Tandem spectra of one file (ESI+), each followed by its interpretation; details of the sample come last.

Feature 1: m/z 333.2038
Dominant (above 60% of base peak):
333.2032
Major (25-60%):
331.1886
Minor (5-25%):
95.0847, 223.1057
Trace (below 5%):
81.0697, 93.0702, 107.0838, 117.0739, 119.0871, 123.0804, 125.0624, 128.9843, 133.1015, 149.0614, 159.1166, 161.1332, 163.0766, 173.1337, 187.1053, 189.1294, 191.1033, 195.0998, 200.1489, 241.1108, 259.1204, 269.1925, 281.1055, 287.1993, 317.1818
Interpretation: Ion formula probably C18H30NaO4+. Another ion of the same compound would help confirm this. RT 382 s.

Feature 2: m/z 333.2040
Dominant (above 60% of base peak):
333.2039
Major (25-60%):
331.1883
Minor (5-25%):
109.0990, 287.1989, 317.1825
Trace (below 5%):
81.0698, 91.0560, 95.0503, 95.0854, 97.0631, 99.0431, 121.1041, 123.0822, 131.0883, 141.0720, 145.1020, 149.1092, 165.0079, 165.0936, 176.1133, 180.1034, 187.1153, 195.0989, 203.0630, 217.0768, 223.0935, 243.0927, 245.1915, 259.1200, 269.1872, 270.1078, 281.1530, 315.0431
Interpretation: Ion formula probably C18H30NaO4+. RT 383 s.

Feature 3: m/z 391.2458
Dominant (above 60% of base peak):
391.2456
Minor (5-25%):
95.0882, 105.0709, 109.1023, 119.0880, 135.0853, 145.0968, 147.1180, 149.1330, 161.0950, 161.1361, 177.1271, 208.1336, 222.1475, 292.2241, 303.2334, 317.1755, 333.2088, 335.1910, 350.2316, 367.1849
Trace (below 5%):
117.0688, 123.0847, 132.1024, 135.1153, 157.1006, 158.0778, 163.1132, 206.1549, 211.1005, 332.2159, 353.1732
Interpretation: Ion formula probably C21H36NaO5+. This scan alone may not settle the call. RT 383 s.

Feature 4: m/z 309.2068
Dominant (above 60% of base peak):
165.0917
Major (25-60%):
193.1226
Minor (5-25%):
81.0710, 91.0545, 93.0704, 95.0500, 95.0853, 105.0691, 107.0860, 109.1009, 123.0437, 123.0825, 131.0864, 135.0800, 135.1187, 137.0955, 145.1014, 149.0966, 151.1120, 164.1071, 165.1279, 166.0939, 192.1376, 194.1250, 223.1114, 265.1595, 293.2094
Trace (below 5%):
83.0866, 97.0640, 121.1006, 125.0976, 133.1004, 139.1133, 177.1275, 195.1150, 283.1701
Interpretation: Ion formula probably C18H29O4+. Confidence 0.79. RT 387 s.
Peak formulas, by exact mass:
  81.0710 C6H9+
  83.0866 C6H11+
  91.0545 C7H7+
  93.0704 C7H9+
  95.0500 C6H7O+
  95.0853 C7H11+
  107.0860 C8H11+
  109.1009 C8H13+
  121.1006 C9H13+
  123.0437 C7H7O2+
  131.0864 C10H11+
  135.0800 C9H11O+
  137.0955 C9H13O+
  145.1014 C11H13+
  149.0966 C10H13O+
  151.1120 C10H15O+
  165.0917 C10H13O2+
  165.1279 C11H17O+
  177.1275 C12H17O+
  193.1226 C12H17O2+

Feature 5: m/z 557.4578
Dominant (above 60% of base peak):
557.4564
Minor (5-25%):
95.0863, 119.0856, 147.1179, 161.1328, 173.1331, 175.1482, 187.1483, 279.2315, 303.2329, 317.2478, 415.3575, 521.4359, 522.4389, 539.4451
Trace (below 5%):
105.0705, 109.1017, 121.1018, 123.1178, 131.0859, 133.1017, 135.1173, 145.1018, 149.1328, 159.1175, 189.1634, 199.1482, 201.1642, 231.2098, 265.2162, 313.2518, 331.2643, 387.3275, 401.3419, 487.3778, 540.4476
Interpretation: Ion formula probably C36H61O4+. Confidence 0.81. RT 389 s.
Peak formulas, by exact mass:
  95.0863 C7H11+
  105.0705 C8H9+
  109.1017 C8H13+
  119.0856 C9H11+
  121.1018 C9H13+
  123.1178 C9H15+
  131.0859 C10H11+
  133.1017 C10H13+
  135.1173 C10H15+
  145.1018 C11H13+
  147.1179 C11H15+
  149.1328 C11H17+
  159.1175 C12H15+
  161.1328 C12H17+
  173.1331 C13H17+
  175.1482 C13H19+
  187.1483 C14H19+
  189.1634 C14H21+
  199.1482 C15H19+
  201.1642 C15H21+
  265.2162 C17H29O2+
  303.2329 C20H31O2+
  317.2478 C21H33O2+
  331.2643 C22H35O2+
  387.3275 C26H43O2+
  401.3419 C27H45O2+
  415.3575 C28H47O2+
  521.4359 C36H57O2+
  557.4564 C36H61O4+ (precursor)

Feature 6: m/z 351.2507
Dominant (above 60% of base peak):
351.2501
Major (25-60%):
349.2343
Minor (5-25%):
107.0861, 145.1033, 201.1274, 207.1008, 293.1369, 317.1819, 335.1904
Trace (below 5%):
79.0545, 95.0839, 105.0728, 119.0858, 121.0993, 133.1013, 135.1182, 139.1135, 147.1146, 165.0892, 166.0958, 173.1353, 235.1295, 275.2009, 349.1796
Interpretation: Fragments with one fitting formula: 133.1013 C10H13+, 119.0858 C9H11+, 107.0861 C8H11+, 79.0545 C6H7+. No formula scored well. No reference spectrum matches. RT 390 s.

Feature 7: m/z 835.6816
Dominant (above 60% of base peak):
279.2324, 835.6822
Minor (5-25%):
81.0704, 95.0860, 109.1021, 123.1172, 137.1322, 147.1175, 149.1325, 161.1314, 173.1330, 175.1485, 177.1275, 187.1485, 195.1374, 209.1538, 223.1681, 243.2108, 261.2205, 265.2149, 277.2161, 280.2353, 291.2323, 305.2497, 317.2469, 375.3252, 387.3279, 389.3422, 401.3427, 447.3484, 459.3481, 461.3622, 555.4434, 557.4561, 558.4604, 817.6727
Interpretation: Ion formula probably C54H91O6+. RT 392 s.
Peak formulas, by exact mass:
  81.0704 C6H9+
  95.0860 C7H11+
  109.1021 C8H13+
  123.1172 C9H15+
  137.1322 C10H17+
  147.1175 C11H15+
  149.1325 C11H17+
  173.1330 C13H17+
  175.1485 C13H19+
  177.1275 C12H17O+
  187.1485 C14H19+
  209.1538 C13H21O2+
  243.2108 C18H27+
  277.2161 C18H29O2+
  279.2324 C18H31O2+
  291.2323 C19H31O2+
  387.3279 C26H43O2+
  389.3422 C26H45O2+
  401.3427 C27H45O2+
  447.3484 C28H47O4+
  459.3481 C29H47O4+
  555.4434 C36H59O4+
  817.6727 C54H89O5+
  835.6822 C54H91O6+ (precursor)

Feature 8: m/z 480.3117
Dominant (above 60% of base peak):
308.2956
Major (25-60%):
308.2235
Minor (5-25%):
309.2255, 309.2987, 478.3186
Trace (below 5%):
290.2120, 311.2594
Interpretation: Ranked ion formulas (unconfirmed): C30H42NO4+ (57% of fragment height). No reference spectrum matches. RT 395 s.

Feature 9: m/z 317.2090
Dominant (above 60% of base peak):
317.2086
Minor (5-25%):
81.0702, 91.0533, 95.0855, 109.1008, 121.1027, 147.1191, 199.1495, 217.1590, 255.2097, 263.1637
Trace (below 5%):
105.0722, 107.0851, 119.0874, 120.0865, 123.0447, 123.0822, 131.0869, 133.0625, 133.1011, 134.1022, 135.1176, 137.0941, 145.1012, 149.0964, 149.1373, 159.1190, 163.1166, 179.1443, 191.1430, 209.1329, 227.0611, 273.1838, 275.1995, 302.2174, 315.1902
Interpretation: A weak lead: FA 18:3;O, C18H30O3, [M+Na]+. Another ion of the same compound would help confirm this. Confidence 0.52. RT 397 s.
Peak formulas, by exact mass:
  81.0702 C6H9+
  95.0855 C7H11+
  107.0851 C8H11+
  109.1008 C8H13+
  123.0447 C7H7O2+
  133.0625 C7H10NaO+
  133.1011 C10H13+
  135.1176 C10H15+
  137.0941 C7H14NaO+
  145.1012 C11H13+
  149.0964 C10H13O+
  179.1443 C12H19O+
  191.1430 C13H19O+
  199.1495 C15H19+
  217.1590 C15H21O+
  273.1838 C16H26NaO2+
  275.1995 C16H28NaO2+
  317.2086 C18H30NaO3+ (precursor)

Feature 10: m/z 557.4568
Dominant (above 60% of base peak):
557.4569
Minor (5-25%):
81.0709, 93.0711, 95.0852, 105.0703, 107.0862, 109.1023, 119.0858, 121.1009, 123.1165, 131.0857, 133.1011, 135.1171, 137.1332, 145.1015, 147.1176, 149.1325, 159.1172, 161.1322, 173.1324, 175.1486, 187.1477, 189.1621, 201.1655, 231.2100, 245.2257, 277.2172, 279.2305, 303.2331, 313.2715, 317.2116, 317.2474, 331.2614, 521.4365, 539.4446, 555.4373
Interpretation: Ion formula probably C36H61O4+. This scan alone may not settle the call. Confidence 0.88. RT 398 s.
Peak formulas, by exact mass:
  81.0709 C6H9+
  93.0711 C7H9+
  95.0852 C7H11+
  105.0703 C8H9+
  107.0862 C8H11+
  109.1023 C8H13+
  119.0858 C9H11+
  121.1009 C9H13+
  123.1165 C9H15+
  131.0857 C10H11+
  133.1011 C10H13+
  135.1171 C10H15+
  137.1332 C10H17+
  145.1015 C11H13+
  147.1176 C11H15+
  149.1325 C11H17+
  159.1172 C12H15+
  161.1322 C12H17+
  173.1324 C13H17+
  175.1486 C13H19+
  187.1477 C14H19+
  277.2172 C18H29O2+
  303.2331 C20H31O2+
  317.2116 C20H29O3+
  317.2474 C21H33O2+
  521.4365 C36H57O2+
  557.4569 C36H61O4+ (precursor)

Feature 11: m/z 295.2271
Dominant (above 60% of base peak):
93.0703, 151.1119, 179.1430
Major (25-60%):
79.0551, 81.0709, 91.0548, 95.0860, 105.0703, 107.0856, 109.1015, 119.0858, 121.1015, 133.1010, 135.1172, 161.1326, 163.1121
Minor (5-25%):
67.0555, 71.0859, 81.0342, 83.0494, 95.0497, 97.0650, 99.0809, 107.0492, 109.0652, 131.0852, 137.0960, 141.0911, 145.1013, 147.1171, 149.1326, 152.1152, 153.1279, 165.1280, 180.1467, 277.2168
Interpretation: C18H31O3+; most likely C18H30O3 as [M+H]+. No structure assigned. Confidence 0.82. RT 399 s.
Peak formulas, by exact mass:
  71.0859 C5H11+
  79.0551 C6H7+
  81.0342 C5H5O+
  81.0709 C6H9+
  83.0494 C5H7O+
  91.0548 C7H7+
  93.0703 C7H9+
  95.0497 C6H7O+
  95.0860 C7H11+
  97.0650 C6H9O+
  99.0809 C6H11O+
  105.0703 C8H9+
  107.0492 C7H7O+
  107.0856 C8H11+
  109.0652 C7H9O+
  109.1015 C8H13+
  119.0858 C9H11+
  121.1015 C9H13+
  131.0852 C10H11+
  133.1010 C10H13+
  135.1172 C10H15+
  137.0960 C9H13O+
  141.0911 C8H13O2+
  145.1013 C11H13+
  147.1171 C11H15+
  149.1326 C11H17+
  151.1119 C10H15O+
  153.1279 C10H17O+
  161.1326 C12H17+
  163.1121 C11H15O+
  165.1280 C11H17O+
  179.1430 C12H19O+
  277.2168 C18H29O2+

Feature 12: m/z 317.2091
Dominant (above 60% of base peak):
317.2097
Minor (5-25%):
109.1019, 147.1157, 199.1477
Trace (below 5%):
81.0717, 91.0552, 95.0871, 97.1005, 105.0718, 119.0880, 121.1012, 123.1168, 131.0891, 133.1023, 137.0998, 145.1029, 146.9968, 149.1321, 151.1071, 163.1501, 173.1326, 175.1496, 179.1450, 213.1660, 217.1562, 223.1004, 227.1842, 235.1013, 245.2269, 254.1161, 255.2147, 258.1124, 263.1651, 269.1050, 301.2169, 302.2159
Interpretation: Composition C18H30NaO3+; not identified further. Another ion of the same compound would help confirm this. RT 400 s.

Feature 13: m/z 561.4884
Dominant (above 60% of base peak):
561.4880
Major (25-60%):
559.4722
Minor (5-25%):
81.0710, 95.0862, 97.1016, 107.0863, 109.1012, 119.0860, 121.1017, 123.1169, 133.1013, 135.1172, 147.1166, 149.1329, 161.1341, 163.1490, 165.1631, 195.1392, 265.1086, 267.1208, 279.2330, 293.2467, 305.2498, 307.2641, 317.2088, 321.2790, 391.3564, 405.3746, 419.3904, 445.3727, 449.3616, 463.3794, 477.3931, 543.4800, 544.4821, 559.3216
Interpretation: Composition C36H65O4+; not identified further. Confidence 0.94. RT 401 s.
Peak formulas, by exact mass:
  81.0710 C6H9+
  95.0862 C7H11+
  97.1016 C7H13+
  107.0863 C8H11+
  109.1012 C8H13+
  119.0860 C9H11+
  121.1017 C9H13+
  123.1169 C9H15+
  133.1013 C10H13+
  135.1172 C10H15+
  147.1166 C11H15+
  149.1329 C11H17+
  163.1490 C12H19+
  195.1392 C12H19O2+
  279.2330 C18H31O2+
  307.2641 C20H35O2+
  321.2790 C21H37O2+
  405.3746 C27H49O2+
  419.3904 C28H51O2+
  463.3794 C29H51O4+
  543.4800 C36H63O3+
  561.4880 C36H65O4+ (precursor)

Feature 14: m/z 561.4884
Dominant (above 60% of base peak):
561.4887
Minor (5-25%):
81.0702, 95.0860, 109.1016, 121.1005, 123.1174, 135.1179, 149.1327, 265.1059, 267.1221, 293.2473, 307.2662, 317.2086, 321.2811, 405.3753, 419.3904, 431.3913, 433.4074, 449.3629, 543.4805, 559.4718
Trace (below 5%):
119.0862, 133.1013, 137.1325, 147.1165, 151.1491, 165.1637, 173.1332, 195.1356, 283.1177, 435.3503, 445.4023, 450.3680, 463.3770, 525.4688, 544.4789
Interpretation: Composition C36H65O4+; not identified further. RT 405 s.

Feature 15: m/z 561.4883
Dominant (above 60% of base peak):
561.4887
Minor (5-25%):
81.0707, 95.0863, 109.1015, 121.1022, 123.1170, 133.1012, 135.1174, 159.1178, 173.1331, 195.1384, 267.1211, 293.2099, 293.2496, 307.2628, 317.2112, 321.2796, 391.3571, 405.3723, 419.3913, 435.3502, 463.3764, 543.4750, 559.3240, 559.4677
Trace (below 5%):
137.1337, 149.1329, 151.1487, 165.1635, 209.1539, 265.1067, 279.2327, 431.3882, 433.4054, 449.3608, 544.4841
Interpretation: Ion formula probably C36H65O4+. RT 407 s.

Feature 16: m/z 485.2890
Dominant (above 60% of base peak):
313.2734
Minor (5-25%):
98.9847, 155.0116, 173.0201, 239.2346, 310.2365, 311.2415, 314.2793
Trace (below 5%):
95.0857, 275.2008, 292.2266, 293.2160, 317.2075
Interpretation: Ion formula probably C22H46O9P+. This scan alone may not settle the call. RT 407 s.

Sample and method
Study organism: Rhinoceros
Acquired on: maXis
Preparation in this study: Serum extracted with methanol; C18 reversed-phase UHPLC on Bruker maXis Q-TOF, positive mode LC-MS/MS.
Study: SD Zoo - Rhino serum - 2020
